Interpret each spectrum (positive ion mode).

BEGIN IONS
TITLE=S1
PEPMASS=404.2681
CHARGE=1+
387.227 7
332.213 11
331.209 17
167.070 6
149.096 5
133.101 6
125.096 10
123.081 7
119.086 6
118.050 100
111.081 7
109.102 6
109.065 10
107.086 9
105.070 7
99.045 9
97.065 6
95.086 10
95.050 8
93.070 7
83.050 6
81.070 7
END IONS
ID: Low-mass fragments fit 149.096 C10H13O+, 133.101 C10H13+, 119.086 C9H11+, 118.050 C4H8NO3+, 111.081 C7H11O+, 109.102 C8H13+, 109.065 C7H9O+, 107.086 C8H11+, 105.070 C8H9+, 99.045 C5H7O2+, 97.065 C6H9O+, 95.086 C7H11+, 95.050 C6H7O+, 93.070 C7H9+, 83.050 C5H7O+, 81.070 C6H9+. Formula: undetermined. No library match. Eluted at 3.4 min.

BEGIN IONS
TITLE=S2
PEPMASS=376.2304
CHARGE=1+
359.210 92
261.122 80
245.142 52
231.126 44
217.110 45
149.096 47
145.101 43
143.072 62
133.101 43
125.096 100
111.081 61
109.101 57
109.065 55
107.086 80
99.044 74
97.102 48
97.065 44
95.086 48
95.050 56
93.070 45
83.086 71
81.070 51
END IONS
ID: Low-mass fragments fit 149.096 C10H13O+, 145.101 C11H13+, 133.101 C10H13+, 111.081 C7H11O+, 109.101 C8H13+, 109.065 C7H9O+, 107.086 C8H11+, 99.044 C5H7O2+, 97.102 C7H13+, 97.065 C6H9O+, 95.086 C7H11+, 95.050 C6H7O+, 93.070 C7H9+, 83.086 C6H11+, 81.070 C6H9+. Formula: undetermined. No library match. Eluted at 3.4 min.

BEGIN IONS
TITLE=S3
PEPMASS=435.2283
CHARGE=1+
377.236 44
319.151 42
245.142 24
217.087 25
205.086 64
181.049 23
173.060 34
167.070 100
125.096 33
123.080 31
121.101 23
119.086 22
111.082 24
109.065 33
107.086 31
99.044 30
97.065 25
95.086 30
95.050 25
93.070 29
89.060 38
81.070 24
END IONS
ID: Low-mass fragments fit 121.101 C9H13+, 119.086 C9H11+, 109.065 C7H9O+, 107.086 C8H11+, 99.044 C5H7O2+, 97.065 C6H9O+, 95.086 C7H11+, 95.050 C6H7O+, 93.070 C7H9+, 89.060 C4H9O2+, 81.070 C6H9+. Commonly read as 89.060 (polyethylene glycol unit), though other structures fit. Formula: undetermined. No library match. Eluted at 3.4 min.

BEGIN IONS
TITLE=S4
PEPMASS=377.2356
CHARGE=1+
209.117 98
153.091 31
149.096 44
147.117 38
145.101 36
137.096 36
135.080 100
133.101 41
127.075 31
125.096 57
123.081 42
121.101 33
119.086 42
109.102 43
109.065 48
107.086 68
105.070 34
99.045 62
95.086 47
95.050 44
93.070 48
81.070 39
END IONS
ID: Low-mass fragments fit 149.096 C10H13O+, 147.117 C11H15+, 145.101 C11H13+, 137.096 C9H13O+, 133.101 C10H13+, 127.075 C7H11O2+, 121.101 C9H13+, 119.086 C9H11+, 109.102 C8H13+, 109.065 C7H9O+, 107.086 C8H11+, 105.070 C8H9+, 99.045 C5H7O2+, 95.086 C7H11+, 95.050 C6H7O+, 93.070 C7H9+, 81.070 C6H9+. Ranked ion formulas (unconfirmed): C19H37O5S+ (93% of fragment height). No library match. Eluted at 3.5 min.

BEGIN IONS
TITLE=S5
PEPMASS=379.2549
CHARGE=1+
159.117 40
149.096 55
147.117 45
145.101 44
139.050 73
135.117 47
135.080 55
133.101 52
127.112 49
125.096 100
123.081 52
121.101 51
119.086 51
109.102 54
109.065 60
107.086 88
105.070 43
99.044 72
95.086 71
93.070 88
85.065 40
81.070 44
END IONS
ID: Low-mass fragments fit 159.117 C12H15+, 149.096 C10H13O+, 147.117 C11H15+, 145.101 C11H13+, 139.050 C6H7N2O2+, 135.117 C10H15+, 133.101 C10H13+, 127.112 C8H15O+, 121.101 C9H13+, 119.086 C9H11+, 109.102 C8H13+, 109.065 C7H9O+, 107.086 C8H11+, 105.070 C8H9+, 99.044 C5H7O2+, 95.086 C7H11+, 93.070 C7H9+, 85.065 C5H9O+, 81.070 C6H9+. Formula: undetermined. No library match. Eluted at 3.6 min.

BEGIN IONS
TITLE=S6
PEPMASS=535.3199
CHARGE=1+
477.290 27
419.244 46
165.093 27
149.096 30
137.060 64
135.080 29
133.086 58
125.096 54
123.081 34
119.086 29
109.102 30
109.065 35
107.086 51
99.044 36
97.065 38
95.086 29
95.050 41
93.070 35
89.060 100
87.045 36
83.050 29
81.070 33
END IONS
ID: Low-mass fragments fit 149.096 C10H13O+, 133.086 C6H13O3+, 119.086 C9H11+, 109.102 C8H13+, 109.065 C7H9O+, 107.086 C8H11+, 99.044 C5H7O2+, 97.065 C6H9O+, 95.086 C7H11+, 95.050 C6H7O+, 93.070 C7H9+, 89.060 C4H9O2+, 87.045 C4H7O2+, 83.050 C5H7O+, 81.070 C6H9+. Commonly read as 133.086 (polyethylene glycol unit), 89.060 (polyethylene glycol unit), though other structures fit. Formula: undetermined. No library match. Eluted at 3.6 min.

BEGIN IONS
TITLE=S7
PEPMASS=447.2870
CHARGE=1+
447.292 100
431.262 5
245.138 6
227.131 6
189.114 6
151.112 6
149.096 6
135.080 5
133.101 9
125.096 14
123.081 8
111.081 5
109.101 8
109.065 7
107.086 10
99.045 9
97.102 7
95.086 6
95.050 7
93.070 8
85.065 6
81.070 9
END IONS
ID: Low-mass fragments fit 151.112 C10H15O+, 149.096 C10H13O+, 133.101 C10H13+, 111.081 C7H11O+, 109.101 C8H13+, 109.065 C7H9O+, 107.086 C8H11+, 99.045 C5H7O2+, 97.102 C7H13+, 95.086 C7H11+, 95.050 C6H7O+, 93.070 C7H9+, 85.065 C5H9O+, 81.070 C6H9+. Formula: undetermined. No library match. Eluted at 3.7 min.

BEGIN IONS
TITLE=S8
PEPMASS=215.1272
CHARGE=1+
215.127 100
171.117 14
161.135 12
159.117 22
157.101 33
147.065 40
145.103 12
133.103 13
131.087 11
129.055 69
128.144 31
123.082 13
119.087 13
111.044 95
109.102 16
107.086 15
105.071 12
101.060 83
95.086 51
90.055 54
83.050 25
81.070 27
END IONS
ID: Likely formula C11H18O4 ([M+H]+, ion C11H19O4+). Confidence 0.78. Eluted at 3.7 min.
Fragment ions: 81.070 = C6H9+ loss of C5H10O4; 83.050 = C5H7O+ loss of C6H12O3; 95.086 = C7H11+ loss of C4H8O4; 101.060 = C5H9O2+ loss of C6H10O2; 105.071 = C8H9+ loss of C3H10O4; 107.086 = C8H11+ loss of C3H8O4; 109.102 = C8H13+ loss of C3H6O4; 111.044 = C6H7O2+ loss of C5H12O2; 129.055 = C6H9O3+ loss of C5H10O; 147.065 = C6H11O4+ loss of C5H8; 215.127 = precursor

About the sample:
Source given for the study: environmental samples
MS platform: Q Exactive
Study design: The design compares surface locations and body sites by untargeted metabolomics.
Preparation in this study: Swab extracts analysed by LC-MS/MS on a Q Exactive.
Material: car surface swab
Data set: MS Human habitat Group 3
Keywords: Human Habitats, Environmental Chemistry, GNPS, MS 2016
